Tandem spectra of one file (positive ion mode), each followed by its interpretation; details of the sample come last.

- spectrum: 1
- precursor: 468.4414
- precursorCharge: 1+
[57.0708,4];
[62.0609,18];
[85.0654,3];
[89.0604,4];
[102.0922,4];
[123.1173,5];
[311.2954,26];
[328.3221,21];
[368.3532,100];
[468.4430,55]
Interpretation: Likely CCCCCCCCCCCCCCCCCC(=O)OCCN1C(C)(C)CC(O)CC1(C)C or a close isomer (C29H57NO3, [M+H]+). Class: Fatty Acyls. Estimated probability 0.70. Eluted at 13.9 min.
Peak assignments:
- m/z 62.0609 C2H8NO+
- m/z 123.1173 C9H15+
- m/z 311.2954 C20H39O2+
- m/z 328.3221 C20H42NO2+
- m/z 368.3532 C23H46NO2+
- m/z 468.4430 precursor
Chance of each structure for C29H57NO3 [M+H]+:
- CCCCCCCCCCCCCCCCCC(=O)OCCN1C(C)(C)CC(O)CC1(C)C, p=0.70
- none of these, p=0.30

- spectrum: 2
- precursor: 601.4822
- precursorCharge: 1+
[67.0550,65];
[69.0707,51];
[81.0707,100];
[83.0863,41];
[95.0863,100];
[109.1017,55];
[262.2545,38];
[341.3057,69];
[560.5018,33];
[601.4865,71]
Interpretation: Ion formula probably C36H66NaO5+. Eluted at 14.0 min.
Peak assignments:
- m/z 67.0550 C5H7+
- m/z 69.0707 C5H9+
- m/z 81.0707 C6H9+
- m/z 83.0863 C6H11+
- m/z 95.0863 C7H11+
- m/z 109.1017 C8H13+
- m/z 341.3057 C21H41O3+
- m/z 601.4865 precursor

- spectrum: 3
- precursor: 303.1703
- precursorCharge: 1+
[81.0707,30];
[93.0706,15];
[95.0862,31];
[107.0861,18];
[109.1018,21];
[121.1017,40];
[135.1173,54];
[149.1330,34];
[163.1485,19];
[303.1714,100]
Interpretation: Ion formula probably C17H23N2O3+. This spectrum alone may not be enough to confirm it. Estimated probability 0.70. Eluted at 14.0 min.
Peak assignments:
- m/z 81.0707 C6H9+
- m/z 93.0706 C7H9+
- m/z 95.0862 C7H11+
- m/z 107.0861 C8H11+
- m/z 109.1018 C8H13+
- m/z 121.1017 C9H13+
- m/z 135.1173 C10H15+
- m/z 149.1330 C11H17+
- m/z 163.1485 C12H19+
- m/z 303.1714 precursor
Chance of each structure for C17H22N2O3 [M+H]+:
- CCC1=C(C)C(=O)NC1=Cc1[nH]c(C)c(CCC(=O)O)c1C, p=0.18
- CCC1=C(CC)C(=Cc2[nH]cc(CCC(=O)O)c2C)NC1=O, p=0.03
- CCC1=C(C)C(=O)NC1=Cc1cc(C)c(CCCC(=O)O)[nH]1, p=0.03
- none of these, p=0.76

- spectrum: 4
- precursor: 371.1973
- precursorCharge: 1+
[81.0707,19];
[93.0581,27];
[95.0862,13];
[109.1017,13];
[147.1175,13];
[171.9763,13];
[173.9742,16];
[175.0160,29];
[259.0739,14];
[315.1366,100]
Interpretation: Ion formula probably C21H27N2O4+. Eluted at 14.0 min.

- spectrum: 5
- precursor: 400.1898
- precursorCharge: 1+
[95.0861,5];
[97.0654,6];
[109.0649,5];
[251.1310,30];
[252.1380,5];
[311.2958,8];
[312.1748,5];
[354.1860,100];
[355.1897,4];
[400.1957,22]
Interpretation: Neutral losses: CH2O2 to 354.1860. Candidate ion formulas, none certain: C18H30N3O5S+, score 0.78. The first would be C18H29N3O5S as [M+H]+. Under C18H30N3O5S+: fragments: 354.1860 C17H28N3O3S+, 312.1748 C15H26N3O2S+, 252.1380 C9H22N3O3S+, 109.0649 C7H9O+, 97.0654 C6H9O+, 95.0861 C7H11+. Eluted at 14.0 min.

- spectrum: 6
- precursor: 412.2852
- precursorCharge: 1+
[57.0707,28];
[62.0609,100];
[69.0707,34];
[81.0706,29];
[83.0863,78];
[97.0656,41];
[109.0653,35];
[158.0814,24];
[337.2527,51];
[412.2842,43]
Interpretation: Fragments with one fitting formula: 109.0653 C7H9O+, 97.0656 C6H9O+, 83.0863 C6H11+, 81.0706 C6H9+, 69.0707 C5H9+, 62.0609 C2H8NO+, 57.0707 C4H9+. Eluted at 14.0 min.

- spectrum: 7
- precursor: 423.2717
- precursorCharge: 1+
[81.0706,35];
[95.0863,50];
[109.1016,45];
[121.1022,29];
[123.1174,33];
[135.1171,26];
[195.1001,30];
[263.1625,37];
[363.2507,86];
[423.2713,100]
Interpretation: Ion C22H40NaO6+, likely [M+Na]+ of C22H40O6; structure open. Estimated probability 0.72. Eluted at 14.0 min.
Peak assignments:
- m/z 81.0706 C6H9+
- m/z 95.0863 C7H11+
- m/z 109.1016 C8H13+
- m/z 121.1022 C9H13+
- m/z 123.1174 C9H15+
- m/z 135.1171 C10H15+
- m/z 195.1001 C9H16NaO3+
- m/z 263.1625 C14H24NaO3+
- m/z 423.2713 precursor

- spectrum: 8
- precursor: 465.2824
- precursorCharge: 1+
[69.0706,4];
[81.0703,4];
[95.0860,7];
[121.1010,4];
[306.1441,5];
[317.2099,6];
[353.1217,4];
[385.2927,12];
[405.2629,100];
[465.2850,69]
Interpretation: Neutral losses: C2H4O2 to 405.2629. Fragments with one fitting formula: 95.0860 C7H11+. Eluted at 14.0 min.

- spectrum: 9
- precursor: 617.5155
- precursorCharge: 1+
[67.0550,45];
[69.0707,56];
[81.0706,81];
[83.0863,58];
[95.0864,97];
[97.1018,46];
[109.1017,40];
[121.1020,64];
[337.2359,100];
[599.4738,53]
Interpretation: Fragments with one fitting formula: 121.1020 C9H13+, 109.1017 C8H13+, 97.1018 C7H13+, 95.0864 C7H11+, 83.0863 C6H11+, 81.0706 C6H9+, 69.0707 C5H9+, 67.0550 C5H7+. Eluted at 13.9 min.

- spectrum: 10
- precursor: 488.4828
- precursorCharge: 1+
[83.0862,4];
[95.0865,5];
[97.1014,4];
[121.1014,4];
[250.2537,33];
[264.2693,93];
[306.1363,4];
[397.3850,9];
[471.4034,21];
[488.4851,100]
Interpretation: Candidate ion formulas, none certain: C33H62NO+, score 0.79. Under C33H62NO+: assigned ions: 264.2693 C18H34N+, 250.2537 C17H32N+, 121.1014 C9H13+, 97.1014 C7H13+, 95.0865 C7H11+, 83.0862 C6H11+. Eluted at 14.0 min.

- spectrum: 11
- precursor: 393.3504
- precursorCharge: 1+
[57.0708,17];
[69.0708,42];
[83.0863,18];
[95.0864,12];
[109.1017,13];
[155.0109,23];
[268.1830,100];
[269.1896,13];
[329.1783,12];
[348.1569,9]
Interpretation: Fragments with one fitting formula: 109.1017 C8H13+, 95.0864 C7H11+, 83.0863 C6H11+, 69.0708 C5H9+. Eluted at 14.0 min.

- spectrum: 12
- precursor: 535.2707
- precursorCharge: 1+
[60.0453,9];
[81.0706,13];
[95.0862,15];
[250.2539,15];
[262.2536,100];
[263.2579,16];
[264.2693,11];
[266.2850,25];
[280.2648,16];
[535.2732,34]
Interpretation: Fragments with one fitting formula: 95.0862 C7H11+, 81.0706 C6H9+. Eluted at 14.0 min.

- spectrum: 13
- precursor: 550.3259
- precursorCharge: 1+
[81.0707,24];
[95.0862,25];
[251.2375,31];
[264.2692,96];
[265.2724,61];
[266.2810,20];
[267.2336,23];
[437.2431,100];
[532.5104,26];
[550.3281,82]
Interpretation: Fragments with one fitting formula: 95.0862 C7H11+, 81.0707 C6H9+. Eluted at 14.0 min.

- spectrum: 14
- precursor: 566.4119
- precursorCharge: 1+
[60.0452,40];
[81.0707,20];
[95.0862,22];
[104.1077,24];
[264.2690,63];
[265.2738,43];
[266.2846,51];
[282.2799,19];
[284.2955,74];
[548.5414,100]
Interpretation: Fragments with one fitting formula: 104.1077 C5H14NO+, 95.0862 C7H11+, 81.0707 C6H9+, 60.0452 C2H6NO+. Eluted at 14.0 min.

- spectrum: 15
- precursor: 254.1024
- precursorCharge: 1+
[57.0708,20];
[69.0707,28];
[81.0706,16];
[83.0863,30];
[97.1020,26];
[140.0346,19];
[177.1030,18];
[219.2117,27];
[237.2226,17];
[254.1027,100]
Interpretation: Ion formula probably C12H16NO5+. Another ion of the same compound would help confirm this. Estimated probability 0.56. Eluted at 13.9 min.
Peak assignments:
- m/z 57.0708 C4H9+
- m/z 69.0707 C5H9+
- m/z 81.0706 C6H9+
- m/z 83.0863 C6H11+
- m/z 97.1020 C7H13+
- m/z 140.0346 C6H6NO3+
- m/z 254.1027 precursor

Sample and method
Source given for the study: cereal vinegar sediment (food)
Instrument: Q Exactive HF-X
Preparation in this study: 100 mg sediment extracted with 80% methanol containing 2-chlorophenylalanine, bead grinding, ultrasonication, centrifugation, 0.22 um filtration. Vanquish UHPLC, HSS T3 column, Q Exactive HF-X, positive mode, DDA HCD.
Method: positive mode, HSS T3, Q Exactive HF-X
Extract: 80% methanol
Material: cereal vinegar sediment
Title: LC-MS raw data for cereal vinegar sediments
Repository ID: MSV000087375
